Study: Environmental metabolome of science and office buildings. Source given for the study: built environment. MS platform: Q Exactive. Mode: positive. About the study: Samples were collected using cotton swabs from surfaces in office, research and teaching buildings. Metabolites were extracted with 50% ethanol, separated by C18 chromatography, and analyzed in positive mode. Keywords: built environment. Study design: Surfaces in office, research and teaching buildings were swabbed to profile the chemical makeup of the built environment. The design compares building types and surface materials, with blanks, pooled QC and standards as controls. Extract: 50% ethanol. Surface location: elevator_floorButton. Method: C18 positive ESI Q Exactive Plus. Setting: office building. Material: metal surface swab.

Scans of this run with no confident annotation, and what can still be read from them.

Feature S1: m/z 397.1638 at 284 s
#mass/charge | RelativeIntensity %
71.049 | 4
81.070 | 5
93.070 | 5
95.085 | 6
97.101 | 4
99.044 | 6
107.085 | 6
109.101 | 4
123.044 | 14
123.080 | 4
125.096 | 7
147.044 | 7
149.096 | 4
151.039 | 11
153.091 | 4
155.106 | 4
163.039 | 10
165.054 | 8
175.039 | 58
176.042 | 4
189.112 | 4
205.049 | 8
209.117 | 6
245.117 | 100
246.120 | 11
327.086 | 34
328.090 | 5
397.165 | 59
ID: Best ion formula, uncertain: C23H25O6+. Confidence 0.68.
Peak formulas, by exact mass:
  m/z 397.165 precursor
  m/z 327.086 C18H15O6+ (C5H10 lost)
  m/z 245.117 C15H17O3+ (C8H8O3 lost)
  m/z 209.117 C12H17O3+ (C11H8O3 lost)
  m/z 205.049 C11H9O4+ (C12H16O2 lost)
  m/z 189.112 C9H17O4+
  m/z 175.039 C10H7O3+
  m/z 165.054 C9H9O3+
  m/z 163.039 C9H7O3+
  m/z 151.039 C8H7O3+
  m/z 147.044 C9H7O2+
  m/z 125.096 C8H13O+
  m/z 123.080 C8H11O+
  m/z 123.044 C7H7O2+
  m/z 109.101 C8H13+
  m/z 107.085 C8H11+
  m/z 99.044 C5H7O2+
  m/z 95.085 C7H11+
  m/z 93.070 C7H9+
  m/z 81.070 C6H9+

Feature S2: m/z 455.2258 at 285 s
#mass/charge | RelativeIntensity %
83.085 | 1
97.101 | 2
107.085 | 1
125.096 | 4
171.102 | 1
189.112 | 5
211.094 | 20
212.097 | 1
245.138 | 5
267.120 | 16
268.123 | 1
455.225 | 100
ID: Best ion formula, uncertain: C21H36NaO9+.
Peak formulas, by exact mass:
  m/z 455.225 precursor
  m/z 267.120 C12H20NaO5+ (C9H16O4 lost)
  m/z 245.138 C12H21O5+
  m/z 211.094 C9H16NaO4+
  m/z 189.112 C9H17O4+
  m/z 171.102 C9H15O3+
  m/z 125.096 C8H13O+
  m/z 97.101 C7H13+

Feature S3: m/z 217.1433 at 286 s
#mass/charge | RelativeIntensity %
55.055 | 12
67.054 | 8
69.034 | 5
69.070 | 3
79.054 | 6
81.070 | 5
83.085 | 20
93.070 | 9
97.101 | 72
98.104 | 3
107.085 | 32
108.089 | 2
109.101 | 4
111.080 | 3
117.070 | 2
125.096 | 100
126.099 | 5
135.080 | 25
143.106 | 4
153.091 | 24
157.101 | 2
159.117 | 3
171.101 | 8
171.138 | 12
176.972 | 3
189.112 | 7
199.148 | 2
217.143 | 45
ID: [M+H]+ of C11H20O4; best candidate, uncertain: azelaic acid monoethyl ester, CCOC(=O)CCCCCCCC(=O)O. Confidence 0.55.
Chance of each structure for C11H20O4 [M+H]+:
  azelaic acid monoethyl ester, CCOC(=O)CCCCCCCC(=O)O, p=0.55
  Undecanedioic acid, O=C(O)CCCCCCCCCC(=O)O, p=0.03
  something else, p=0.42
Peak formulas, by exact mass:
  m/z 217.143 precursor
  m/z 189.112 C9H17O4+ (C2H4 lost)
  m/z 171.138 C10H19O2+ (CH2O2 lost)
  m/z 171.101 C9H15O3+ (C2H6O lost)
  m/z 153.091 C9H13O2+ (C2H8O2 lost)
  m/z 143.106 C8H15O2+ (C3H6O2 lost)
  m/z 135.080 C9H11O+ (C2H10O3 lost)
  m/z 125.096 C8H13O+ (C3H8O3 lost)
  m/z 107.085 C8H11+ (C3H10O4 lost)
  m/z 97.101 C7H13+ (C4H8O4 lost)
  m/z 93.070 C7H9+ (C4H12O4 lost)
  m/z 83.085 C6H11+ (C5H10O4 lost)
  m/z 81.070 C6H9+ (C5H12O4 lost)
  m/z 79.054 C6H7+ (C5H14O4 lost)
  m/z 69.034 C4H5O+ (C7H16O3 lost)
  m/z 67.054 C5H7+ (C6H14O4 lost)
  m/z 55.055 C4H7+ (C7H14O4 lost)

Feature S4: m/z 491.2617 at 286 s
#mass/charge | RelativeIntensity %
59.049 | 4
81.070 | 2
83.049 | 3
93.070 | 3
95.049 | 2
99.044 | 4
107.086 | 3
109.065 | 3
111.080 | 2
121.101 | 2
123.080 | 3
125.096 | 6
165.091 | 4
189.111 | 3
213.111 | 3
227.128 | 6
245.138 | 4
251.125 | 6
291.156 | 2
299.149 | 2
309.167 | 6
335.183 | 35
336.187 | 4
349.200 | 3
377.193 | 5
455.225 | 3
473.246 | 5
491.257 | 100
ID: By mass alone: 165.091 C10H13O2+, 125.096 C8H13O+, 123.080 C8H11O+, 121.101 C9H13+, 111.080 C7H11O+, 109.065 C7H9O+, 107.086 C8H11+, 99.044 C5H7O2+, 95.049 C6H7O+, 93.070 C7H9+, 83.049 C5H7O+, 81.070 C6H9+, 59.049 C3H7O+. No formula scored well. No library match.

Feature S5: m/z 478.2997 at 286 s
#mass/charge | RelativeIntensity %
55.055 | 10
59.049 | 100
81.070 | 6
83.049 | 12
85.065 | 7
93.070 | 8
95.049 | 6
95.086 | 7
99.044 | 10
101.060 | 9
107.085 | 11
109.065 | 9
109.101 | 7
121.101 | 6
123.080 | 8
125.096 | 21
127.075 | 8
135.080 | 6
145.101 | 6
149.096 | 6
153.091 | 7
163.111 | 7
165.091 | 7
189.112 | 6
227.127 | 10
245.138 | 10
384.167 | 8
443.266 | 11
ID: Ion C23H44NO9+, likely [M+NH4]+ of C23H40O9; structure open. Confidence 0.87.
Peak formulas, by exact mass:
  m/z 245.138 C12H21O5+
  m/z 227.127 C12H19O4+
  m/z 189.112 C9H17O4+
  m/z 165.091 C10H13O2+
  m/z 163.111 C11H15O+
  m/z 153.091 C9H13O2+
  m/z 149.096 C10H13O+
  m/z 145.101 C11H13+
  m/z 135.080 C9H11O+
  m/z 127.075 C7H11O2+
  m/z 125.096 C8H13O+
  m/z 123.080 C8H11O+
  m/z 121.101 C9H13+
  m/z 109.101 C8H13+
  m/z 109.065 C7H9O+
  m/z 107.085 C8H11+
  m/z 101.060 C5H9O2+
  m/z 99.044 C5H7O2+
  m/z 95.086 C7H11+
  m/z 95.049 C6H7O+
  m/z 93.070 C7H9+
  m/z 85.065 C5H9O+
  m/z 83.049 C5H7O+
  m/z 81.070 C6H9+
  m/z 59.049 C3H7O+
  m/z 55.055 C4H7+

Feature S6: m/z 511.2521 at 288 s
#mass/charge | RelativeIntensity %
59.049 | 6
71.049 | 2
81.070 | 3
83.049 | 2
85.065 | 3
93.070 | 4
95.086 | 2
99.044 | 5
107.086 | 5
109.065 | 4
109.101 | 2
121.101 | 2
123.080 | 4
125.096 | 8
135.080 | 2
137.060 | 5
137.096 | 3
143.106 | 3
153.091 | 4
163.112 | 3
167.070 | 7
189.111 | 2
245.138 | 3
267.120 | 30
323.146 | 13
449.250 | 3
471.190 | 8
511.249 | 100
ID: Best ion formula, uncertain: C24H40NaO10+. Confidence 0.88.
Peak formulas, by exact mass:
  m/z 511.249 precursor
  m/z 449.250 C23H38NaO7+ (CH2O3 lost)
  m/z 323.146 C15H24NaO6+ (C9H16O4 lost)
  m/z 267.120 C12H20NaO5+
  m/z 245.138 C12H21O5+
  m/z 189.111 C9H17O4+
  m/z 167.070 C9H11O3+
  m/z 163.112 C11H15O+
  m/z 153.091 C9H13O2+
  m/z 143.106 C8H15O2+
  m/z 137.096 C9H13O+
  m/z 137.060 C8H9O2+
  m/z 135.080 C9H11O+
  m/z 125.096 C8H13O+
  m/z 123.080 C8H11O+
  m/z 121.101 C9H13+
  m/z 109.101 C8H13+
  m/z 109.065 C7H9O+
  m/z 107.086 C8H11+
  m/z 99.044 C5H7O2+
  m/z 95.086 C7H11+
  m/z 93.070 C7H9+
  m/z 85.065 C5H9O+
  m/z 83.049 C5H7O+
  m/z 81.070 C6H9+
  m/z 71.049 C4H7O+
  m/z 59.049 C3H7O+

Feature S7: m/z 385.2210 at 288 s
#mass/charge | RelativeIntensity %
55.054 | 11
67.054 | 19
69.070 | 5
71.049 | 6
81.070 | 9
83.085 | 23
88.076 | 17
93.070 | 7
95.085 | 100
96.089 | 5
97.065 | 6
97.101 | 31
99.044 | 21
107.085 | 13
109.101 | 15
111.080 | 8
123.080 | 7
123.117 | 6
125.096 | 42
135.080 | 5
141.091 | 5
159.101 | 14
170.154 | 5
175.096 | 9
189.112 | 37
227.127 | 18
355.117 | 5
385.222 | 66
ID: Best ion formula, uncertain: C20H33O7+. This ion alone may not settle the call. Confidence 0.73.
Peak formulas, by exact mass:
  m/z 385.222 precursor
  m/z 227.127 C12H19O4+ (C8H14O3 lost)
  m/z 189.112 C9H17O4+ (C11H16O3 lost)
  m/z 175.096 C8H15O4+
  m/z 159.101 C8H15O3+
  m/z 141.091 C8H13O2+
  m/z 135.080 C9H11O+
  m/z 125.096 C8H13O+
  m/z 123.117 C9H15+
  m/z 123.080 C8H11O+
  m/z 111.080 C7H11O+
  m/z 109.101 C8H13+
  m/z 107.085 C8H11+
  m/z 99.044 C5H7O2+
  m/z 97.101 C7H13+
  m/z 97.065 C6H9O+
  m/z 95.085 C7H11+
  m/z 93.070 C7H9+
  m/z 83.085 C6H11+
  m/z 81.070 C6H9+
  m/z 71.049 C4H7O+
  m/z 69.070 C5H9+
  m/z 67.054 C5H7+
  m/z 55.054 C4H7+

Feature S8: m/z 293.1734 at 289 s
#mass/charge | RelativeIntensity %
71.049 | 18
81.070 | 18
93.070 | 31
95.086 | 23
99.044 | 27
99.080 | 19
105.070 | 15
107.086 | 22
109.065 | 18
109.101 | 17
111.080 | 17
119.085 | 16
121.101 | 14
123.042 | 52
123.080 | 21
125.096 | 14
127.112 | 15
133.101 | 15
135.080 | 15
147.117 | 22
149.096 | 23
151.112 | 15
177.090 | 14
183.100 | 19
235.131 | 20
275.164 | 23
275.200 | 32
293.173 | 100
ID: Best ion formula, uncertain: C17H25O4+. A better scan would help confirm this. Confidence 0.80.
Peak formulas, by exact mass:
  m/z 293.173 precursor
  m/z 275.164 C17H23O3+ (H2O lost)
  m/z 151.112 C10H15O+ (C7H10O3 lost)
  m/z 149.096 C10H13O+ (C7H12O3 lost)
  m/z 147.117 C11H15+ (C6H10O4 lost)
  m/z 135.080 C9H11O+ (C8H14O3 lost)
  m/z 133.101 C10H13+ (C7H12O4 lost)
  m/z 127.112 C8H15O+ (C9H10O3 lost)
  m/z 125.096 C8H13O+ (C9H12O3 lost)
  m/z 123.080 C8H11O+ (C9H14O3 lost)
  m/z 121.101 C9H13+ (C8H12O4 lost)
  m/z 119.085 C9H11+ (C8H14O4 lost)
  m/z 111.080 C7H11O+ (C10H14O3 lost)
  m/z 109.101 C8H13+ (C9H12O4 lost)
  m/z 109.065 C7H9O+ (C10H16O3 lost)
  m/z 107.086 C8H11+ (C9H14O4 lost)
  m/z 105.070 C8H9+ (C9H16O4 lost)
  m/z 99.080 C6H11O+ (C11H14O3 lost)
  m/z 99.044 C5H7O2+ (C12H18O2 lost)
  m/z 95.086 C7H11+ (C10H14O4 lost)
  m/z 93.070 C7H9+
  m/z 81.070 C6H9+
  m/z 71.049 C4H7O+

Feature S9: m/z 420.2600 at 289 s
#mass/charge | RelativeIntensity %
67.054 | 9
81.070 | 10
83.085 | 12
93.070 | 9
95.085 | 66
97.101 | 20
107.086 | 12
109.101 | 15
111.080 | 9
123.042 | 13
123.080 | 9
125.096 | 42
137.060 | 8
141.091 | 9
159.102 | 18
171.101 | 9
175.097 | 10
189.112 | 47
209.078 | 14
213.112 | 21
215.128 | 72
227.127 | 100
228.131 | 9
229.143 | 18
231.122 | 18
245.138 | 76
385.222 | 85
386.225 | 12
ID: Best ion formula, uncertain: C20H38NO8+.
Peak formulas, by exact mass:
  m/z 385.222 C20H33O7+ (H2O + NH3 lost)
  m/z 245.138 C12H21O5+ (C8H17NO3 lost)
  m/z 231.122 C11H19O5+ (C9H19NO3 lost)
  m/z 229.143 C12H21O4+ (C8H17NO4 lost)
  m/z 227.127 C12H19O4+ (C8H19NO4 lost)
  m/z 215.128 C11H19O4+
  m/z 213.112 C11H17O4+
  m/z 189.112 C9H17O4+
  m/z 175.097 C8H15O4+
  m/z 171.101 C9H15O3+
  m/z 159.102 C8H15O3+
  m/z 141.091 C8H13O2+
  m/z 137.060 C8H9O2+
  m/z 125.096 C8H13O+
  m/z 123.080 C8H11O+
  m/z 111.080 C7H11O+
  m/z 109.101 C8H13+
  m/z 107.086 C8H11+
  m/z 97.101 C7H13+
  m/z 95.085 C7H11+
  m/z 93.070 C7H9+
  m/z 83.085 C6H11+
  m/z 81.070 C6H9+
  m/z 67.054 C5H7+

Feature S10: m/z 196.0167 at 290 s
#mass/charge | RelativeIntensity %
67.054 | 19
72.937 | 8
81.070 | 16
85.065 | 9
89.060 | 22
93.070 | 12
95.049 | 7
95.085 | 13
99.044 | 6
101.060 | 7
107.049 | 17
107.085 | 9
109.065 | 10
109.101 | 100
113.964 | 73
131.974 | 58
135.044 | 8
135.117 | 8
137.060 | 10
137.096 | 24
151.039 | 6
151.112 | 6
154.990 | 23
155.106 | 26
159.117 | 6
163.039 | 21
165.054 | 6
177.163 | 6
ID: Probably not a sample metabolite as such: iron adduct ion, FeC6H10N3O+. A better scan would help confirm this. Confidence 0.72.

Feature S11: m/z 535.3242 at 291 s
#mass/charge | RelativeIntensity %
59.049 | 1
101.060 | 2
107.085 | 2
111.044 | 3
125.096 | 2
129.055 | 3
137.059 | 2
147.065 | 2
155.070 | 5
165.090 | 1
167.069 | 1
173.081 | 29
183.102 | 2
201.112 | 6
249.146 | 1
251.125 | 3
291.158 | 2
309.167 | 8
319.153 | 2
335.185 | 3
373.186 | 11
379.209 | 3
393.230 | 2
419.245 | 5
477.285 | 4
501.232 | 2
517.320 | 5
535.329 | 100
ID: By mass alone: 173.081 C8H13O4+, 155.070 C8H11O3+, 129.055 C6H9O3+, 125.096 C8H13O+, 111.044 C6H7O2+, 107.085 C8H11+, 101.060 C5H9O2+. Candidate ion formulas, none certain: C28H48NaO8+ (score 0.19, explains 83%). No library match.

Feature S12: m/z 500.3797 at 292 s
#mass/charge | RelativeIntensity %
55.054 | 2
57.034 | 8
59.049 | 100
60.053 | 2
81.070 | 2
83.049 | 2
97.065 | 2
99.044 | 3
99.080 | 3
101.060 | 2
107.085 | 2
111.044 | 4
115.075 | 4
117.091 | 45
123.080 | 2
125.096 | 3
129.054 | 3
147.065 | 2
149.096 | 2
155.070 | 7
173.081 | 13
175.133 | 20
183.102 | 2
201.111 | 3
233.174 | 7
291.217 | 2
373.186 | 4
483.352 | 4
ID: [M+NH4]+ of C24H50O9; best candidate, uncertain: PPG (8), CC(O)COC(C)COC(C)COC(C)COC(C)COC(C)COC(C)COC(C)CO. Confidence 0.69.
Chance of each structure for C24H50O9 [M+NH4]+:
  PPG (8), CC(O)COC(C)COC(C)COC(C)COC(C)COC(C)COC(C)COC(C)CO, p=0.69
  CC(O)COC(C)COC(C)COC(C)COCC(C)OCC(C)OCC(C)OCC(C)O, p=0.06
  something else, p=0.25
Peak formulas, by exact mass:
  m/z 233.174 C12H25O4+
  m/z 175.133 C9H19O3+
  m/z 173.081 C8H13O4+
  m/z 155.070 C8H11O3+
  m/z 117.091 C6H13O2+
  m/z 115.075 C6H11O2+
  m/z 111.044 C6H7O2+
  m/z 59.049 C3H7O+
  m/z 57.034 C3H5O+

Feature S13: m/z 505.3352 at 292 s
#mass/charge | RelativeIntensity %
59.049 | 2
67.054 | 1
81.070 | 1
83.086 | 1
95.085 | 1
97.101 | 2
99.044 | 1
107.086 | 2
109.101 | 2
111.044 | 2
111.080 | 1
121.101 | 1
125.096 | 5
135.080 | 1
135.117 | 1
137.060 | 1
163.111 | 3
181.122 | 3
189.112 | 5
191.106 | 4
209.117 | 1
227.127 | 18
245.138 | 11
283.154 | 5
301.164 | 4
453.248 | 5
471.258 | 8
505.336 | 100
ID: [M+Na]+ of C24H50O9, probably PPG (8), CC(O)COC(C)COC(C)COC(C)COC(C)COC(C)COC(C)COC(C)CO. Likely class: Organooxygen compounds. This ion alone may not settle the call. Confidence 0.74.
Peak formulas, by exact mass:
  m/z 505.336 precursor
  m/z 245.138 C12H21O5+
  m/z 227.127 C12H19O4+
  m/z 209.117 C12H17O3+
  m/z 191.106 C12H15O2+
  m/z 189.112 C9H17O4+
  m/z 181.122 C11H17O2+
  m/z 163.111 C11H15O+
  m/z 137.060 C8H9O2+
  m/z 135.117 C10H15+
  m/z 135.080 C9H11O+
  m/z 125.096 C8H13O+
  m/z 121.101 C9H13+
  m/z 111.080 C7H11O+
  m/z 111.044 C6H7O2+
  m/z 109.101 C8H13+
  m/z 107.086 C8H11+
  m/z 99.044 C5H7O2+
  m/z 97.101 C7H13+
  m/z 95.085 C7H11+
  m/z 83.086 C6H11+
  m/z 81.070 C6H9+
  m/z 67.054 C5H7+
  m/z 59.049 C3H7O+

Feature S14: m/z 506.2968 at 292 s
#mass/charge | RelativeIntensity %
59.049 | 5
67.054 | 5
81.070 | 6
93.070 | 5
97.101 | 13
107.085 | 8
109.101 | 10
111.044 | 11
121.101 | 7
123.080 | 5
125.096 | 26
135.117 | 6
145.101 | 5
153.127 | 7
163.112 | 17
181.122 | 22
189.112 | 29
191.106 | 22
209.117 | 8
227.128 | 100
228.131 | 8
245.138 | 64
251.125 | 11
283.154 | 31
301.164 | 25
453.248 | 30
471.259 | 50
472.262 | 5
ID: Best ion formula, uncertain: C24H44NO10+. Confidence 0.88.
Peak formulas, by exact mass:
  m/z 471.259 C24H39O9+ (H2O + NH3 lost)
  m/z 453.248 C24H37O8+ (2 H2O + NH3 lost)
  m/z 301.164 C15H25O6+
  m/z 283.154 C15H23O5+
  m/z 245.138 C12H21O5+
  m/z 227.128 C12H19O4+
  m/z 209.117 C12H17O3+
  m/z 191.106 C12H15O2+
  m/z 189.112 C9H17O4+
  m/z 181.122 C11H17O2+
  m/z 163.112 C11H15O+
  m/z 153.127 C10H17O+
  m/z 145.101 C11H13+
  m/z 135.117 C10H15+
  m/z 125.096 C8H13O+
  m/z 123.080 C8H11O+
  m/z 121.101 C9H13+
  m/z 111.044 C6H7O2+
  m/z 109.101 C8H13+
  m/z 107.085 C8H11+
  m/z 97.101 C7H13+
  m/z 93.070 C7H9+
  m/z 81.070 C6H9+
  m/z 67.054 C5H7+
  m/z 59.049 C3H7O+

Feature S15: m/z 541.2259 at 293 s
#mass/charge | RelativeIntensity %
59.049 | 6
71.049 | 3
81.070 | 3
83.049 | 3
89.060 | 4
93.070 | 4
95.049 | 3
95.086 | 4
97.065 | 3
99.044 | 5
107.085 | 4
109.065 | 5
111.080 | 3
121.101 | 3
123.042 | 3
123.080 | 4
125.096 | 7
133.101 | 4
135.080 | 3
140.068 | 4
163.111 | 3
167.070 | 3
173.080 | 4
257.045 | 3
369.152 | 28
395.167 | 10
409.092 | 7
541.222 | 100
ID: Ion C24H38NaO12+, likely [M+Na]+ of C24H38O12; structure open. A better scan would help confirm this. Confidence 0.88.
Chance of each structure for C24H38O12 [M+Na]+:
  O=C(O)CCCCC(=O)OCCOC(=O)CCCCCCC(=O)OCCOC(=O)CCCCC(=O)O (in silico), p=0.12
  something else, p=0.88
Peak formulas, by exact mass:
  m/z 541.222 precursor
  m/z 395.167 C18H28NaO8+ (C6H10O4 lost)
  m/z 369.152 C16H26NaO8+ (C8H12O4 lost)
  m/z 257.045 C14H9O5+
  m/z 173.080 C8H13O4+
  m/z 167.070 C9H11O3+
  m/z 163.111 C11H15O+
  m/z 135.080 C9H11O+
  m/z 133.101 C10H13+
  m/z 125.096 C8H13O+
  m/z 123.080 C8H11O+
  m/z 123.042 C5H8NaO2+
  m/z 121.101 C9H13+
  m/z 111.080 C7H11O+
  m/z 109.065 C7H9O+
  m/z 107.085 C8H11+
  m/z 99.044 C5H7O2+
  m/z 97.065 C6H9O+
  m/z 95.086 C7H11+
  m/z 95.049 C6H7O+
  m/z 93.070 C7H9+
  m/z 89.060 C4H9O2+
  m/z 83.049 C5H7O+
  m/z 81.070 C6H9+
  m/z 71.049 C4H7O+
  m/z 59.049 C3H7O+

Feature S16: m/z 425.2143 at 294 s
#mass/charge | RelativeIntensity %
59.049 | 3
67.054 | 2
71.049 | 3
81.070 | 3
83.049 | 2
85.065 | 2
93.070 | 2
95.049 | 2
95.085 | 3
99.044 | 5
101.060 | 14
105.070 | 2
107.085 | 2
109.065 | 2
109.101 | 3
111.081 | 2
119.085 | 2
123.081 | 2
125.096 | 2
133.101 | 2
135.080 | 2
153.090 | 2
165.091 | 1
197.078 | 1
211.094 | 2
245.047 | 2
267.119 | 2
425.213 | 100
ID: Ion C20H34NaO8+, likely [M+Na]+ of C20H34O8; structure open. A better scan would help confirm this. Confidence 0.82.
Peak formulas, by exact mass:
  m/z 425.213 precursor
  m/z 267.119 C12H20NaO5+ (C8H14O3 lost)
  m/z 211.094 C9H16NaO4+
  m/z 197.078 C8H14NaO4+
  m/z 165.091 C10H13O2+
  m/z 153.090 C9H13O2+
  m/z 135.080 C9H11O+
  m/z 133.101 C10H13+
  m/z 125.096 C8H13O+
  m/z 123.081 C8H11O+
  m/z 119.085 C9H11+
  m/z 111.081 C7H11O+
  m/z 109.101 C8H13+
  m/z 109.065 C7H9O+
  m/z 107.085 C8H11+
  m/z 105.070 C8H9+
  m/z 101.060 C5H9O2+
  m/z 99.044 C5H7O2+
  m/z 95.085 C7H11+
  m/z 95.049 C6H7O+
  m/z 93.070 C7H9+
  m/z 85.065 C5H9O+
  m/z 83.049 C5H7O+
  m/z 81.070 C6H9+
  m/z 71.049 C4H7O+
  m/z 67.054 C5H7+
  m/z 59.049 C3H7O+

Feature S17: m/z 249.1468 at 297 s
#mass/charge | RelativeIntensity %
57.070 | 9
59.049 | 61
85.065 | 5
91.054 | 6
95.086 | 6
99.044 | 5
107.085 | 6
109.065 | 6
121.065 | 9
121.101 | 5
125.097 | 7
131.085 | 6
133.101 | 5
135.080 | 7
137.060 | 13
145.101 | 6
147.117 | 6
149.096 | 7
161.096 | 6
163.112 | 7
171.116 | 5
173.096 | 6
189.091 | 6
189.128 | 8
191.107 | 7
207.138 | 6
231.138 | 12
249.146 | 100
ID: By mass alone: 171.116 C13H15+, 163.112 C11H15O+, 147.117 C11H15+, 145.101 C11H13+, 137.060 C8H9O2+, 135.080 C9H11O+, 133.101 C10H13+, 131.085 C10H11+, 121.101 C9H13+, 121.065 C8H9O+, 109.065 C7H9O+, 107.085 C8H11+, 99.044 C5H7O2+, 95.086 C7H11+, 91.054 C7H7+, 85.065 C5H9O+, 59.049 C3H7O+, 57.070 C4H9+. No formula scored well. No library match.

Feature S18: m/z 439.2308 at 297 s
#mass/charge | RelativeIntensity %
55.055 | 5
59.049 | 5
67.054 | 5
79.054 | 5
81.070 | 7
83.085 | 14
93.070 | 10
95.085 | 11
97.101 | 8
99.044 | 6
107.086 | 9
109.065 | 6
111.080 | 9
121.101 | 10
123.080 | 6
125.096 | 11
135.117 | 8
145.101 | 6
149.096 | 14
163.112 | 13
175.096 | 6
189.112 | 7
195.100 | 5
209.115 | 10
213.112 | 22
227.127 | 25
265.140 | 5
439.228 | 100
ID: Best ion formula, uncertain: C21H36NaO8+. A better scan would help confirm this. Confidence 0.68.
Peak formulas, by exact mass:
  m/z 439.228 precursor
  m/z 265.140 C13H22NaO4+ (C8H14O4 lost)
  m/z 227.127 C12H19O4+
  m/z 213.112 C11H17O4+
  m/z 209.115 C10H18NaO3+
  m/z 195.100 C9H16NaO3+
  m/z 189.112 C9H17O4+
  m/z 175.096 C8H15O4+
  m/z 163.112 C11H15O+
  m/z 149.096 C10H13O+
  m/z 145.101 C11H13+
  m/z 135.117 C10H15+
  m/z 125.096 C8H13O+
  m/z 123.080 C8H11O+
  m/z 121.101 C9H13+
  m/z 111.080 C7H11O+
  m/z 109.065 C7H9O+
  m/z 107.086 C8H11+
  m/z 99.044 C5H7O2+
  m/z 97.101 C7H13+
  m/z 95.085 C7H11+
  m/z 93.070 C7H9+
  m/z 83.085 C6H11+
  m/z 81.070 C6H9+
  m/z 79.054 C6H7+
  m/z 67.054 C5H7+
  m/z 59.049 C3H7O+
  m/z 55.055 C4H7+

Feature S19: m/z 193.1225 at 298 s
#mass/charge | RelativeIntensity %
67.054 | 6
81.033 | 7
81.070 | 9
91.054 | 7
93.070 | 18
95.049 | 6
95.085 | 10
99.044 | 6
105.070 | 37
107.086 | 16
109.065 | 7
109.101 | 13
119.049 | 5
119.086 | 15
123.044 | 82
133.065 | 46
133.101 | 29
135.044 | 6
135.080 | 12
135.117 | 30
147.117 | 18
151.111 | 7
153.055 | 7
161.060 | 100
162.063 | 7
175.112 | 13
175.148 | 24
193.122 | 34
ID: The ion is C12H17O2+. Confidence 1.00.
Peak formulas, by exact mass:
  m/z 193.122 precursor
  m/z 175.112 C12H15O+ (H2O lost)
  m/z 151.111 C10H15O+ (C2H2O lost)
  m/z 147.117 C11H15+ (CH2O2 lost)
  m/z 135.117 C10H15+ (C2H2O2 lost)
  m/z 135.080 C9H11O+ (C3H6O lost)
  m/z 135.044 C8H7O2+ (C4H10 lost)
  m/z 133.101 C10H13+ (C2H4O2 lost)
  m/z 133.065 C9H9O+ (C3H8O lost)
  m/z 123.044 C7H7O2+ (C5H10 lost)
  m/z 119.086 C9H11+ (C3H6O2 lost)
  m/z 119.049 C8H7O+ (C4H10O lost)
  m/z 109.101 C8H13+ (C4H4O2 lost)
  m/z 109.065 C7H9O+ (C5H8O lost)
  m/z 107.086 C8H11+ (C4H6O2 lost)
  m/z 105.070 C8H9+ (C4H8O2 lost)
  m/z 99.044 C5H7O2+ (C7H10 lost)
  m/z 95.085 C7H11+ (C5H6O2 lost)
  m/z 95.049 C6H7O+ (C6H10O lost)
  m/z 93.070 C7H9+ (C5H8O2 lost)
  m/z 91.054 C7H7+ (C5H10O2 lost)
  m/z 81.070 C6H9+ (C6H8O2 lost)
  m/z 81.033 C5H5O+ (C7H12O lost)
  m/z 67.054 C5H7+ (C7H10O2 lost)
